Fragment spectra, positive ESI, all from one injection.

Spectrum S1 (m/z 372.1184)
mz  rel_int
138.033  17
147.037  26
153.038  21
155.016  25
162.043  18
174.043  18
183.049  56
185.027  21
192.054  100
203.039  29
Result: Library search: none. No formula scored well. Losses from the precursor: C6H12O6 to 192.054. RT = 15 s

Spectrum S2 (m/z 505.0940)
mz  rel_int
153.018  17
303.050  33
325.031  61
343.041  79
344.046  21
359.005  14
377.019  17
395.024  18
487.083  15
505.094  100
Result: Likely formula C21H22O13 ([M+Na]+, ion C21H22NaO13+). RT = 115 s.
Peak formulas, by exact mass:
  153.018 C7H5O4+
  325.031 C15H10NaO7+
  395.024 C16H11O12+
  487.083 C21H20NaO12+ (loss of H2O)
  505.094 C21H22NaO13+ (precursor)

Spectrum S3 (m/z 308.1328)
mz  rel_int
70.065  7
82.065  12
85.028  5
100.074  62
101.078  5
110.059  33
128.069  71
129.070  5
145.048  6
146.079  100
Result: Ion formula probably C12H22NO8+. This scan alone may not settle the call. RT = 36 s.
Peak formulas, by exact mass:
  70.065 C4H8N+
  82.065 C5H8N+
  85.028 C4H5O2+
  100.074 C5H10NO+
  110.059 C6H8NO+
  128.069 C6H10NO2+
  145.048 C6H9O4+
  146.079 C6H12NO3+
Ranked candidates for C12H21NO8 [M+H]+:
  CC(C)CC(NC(=O)C1OC(O)C(O)C(O)C1O)C(=O)O (in silico) (0.10)
  CC(C)CC(NC(=O)C(O)C(O)C(O)C(O)C=O)C(=O)O (in silico) (0.03)
  not listed (0.87)

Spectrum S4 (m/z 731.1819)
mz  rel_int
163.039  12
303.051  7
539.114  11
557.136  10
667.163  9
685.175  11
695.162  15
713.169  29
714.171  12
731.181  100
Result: Ion formula probably C32H36NaO18+. This scan alone may not settle the call. RT = 109 s.
Peak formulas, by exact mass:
  163.039 C9H7O3+
  303.051 C8H15O12+
  667.163 C31H32NaO15+ (loss of CH2O2 + H2O)
  713.169 C32H34NaO17+ (loss of H2O)
  731.181 C32H36NaO18+ (precursor)

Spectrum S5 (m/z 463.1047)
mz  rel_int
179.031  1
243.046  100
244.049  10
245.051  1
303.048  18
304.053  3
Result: Likely formula C8H12O7 ([2M+Na]+, ion C16H24NaO14+). This ion alone may not settle the call. RT = 52 s.
Peak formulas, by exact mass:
  303.048 C15H11O7+

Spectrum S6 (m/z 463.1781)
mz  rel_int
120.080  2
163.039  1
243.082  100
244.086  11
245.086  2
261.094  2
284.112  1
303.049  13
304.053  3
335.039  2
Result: Ion formula probably C19H28N4NaO8+. This ion alone may not settle the call. RT = 31 s

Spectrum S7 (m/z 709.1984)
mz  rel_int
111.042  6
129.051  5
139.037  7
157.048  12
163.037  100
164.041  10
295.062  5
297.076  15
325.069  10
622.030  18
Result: Likely formula C32H36O18 ([M+H]+, ion C32H37O18+). RT = 108 s.
Peak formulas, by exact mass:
  111.042 C6H7O2+
  139.037 C7H7O3+
  157.048 C7H9O4+
  163.037 C9H7O3+
  295.062 C10H15O10+
  325.069 C18H13O6+

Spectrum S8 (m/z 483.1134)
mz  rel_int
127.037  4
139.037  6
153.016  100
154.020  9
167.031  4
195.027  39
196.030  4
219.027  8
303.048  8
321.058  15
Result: [M+H]+ of C21H22O13; a weak lead is O=C1c2c(O)cc(O)cc2OC(c2cc(O)c(O)c(OC3OC(CO)C(O)C(O)C3O)c2)C1O or something close to it. Likely class: Flavonoids. RT = 114 s.
Peak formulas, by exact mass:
  127.037 C6H7O3+
  139.037 C7H7O3+
  153.016 C7H5O4+
  167.031 C8H7O4+
  195.027 C9H7O5+
  219.027 C11H7O5+
  303.048 C15H11O7+
  321.058 C15H13O8+

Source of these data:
Source given for the study: food metagenome
Mass spectrometer: maXis
Method: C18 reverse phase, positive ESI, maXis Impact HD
Extract: ethanol-water
Material: food
Project: GFOP - Food - Plate1-26;28
Keywords: Food, Global FoodOmics, GFOP, Beverage
Accession: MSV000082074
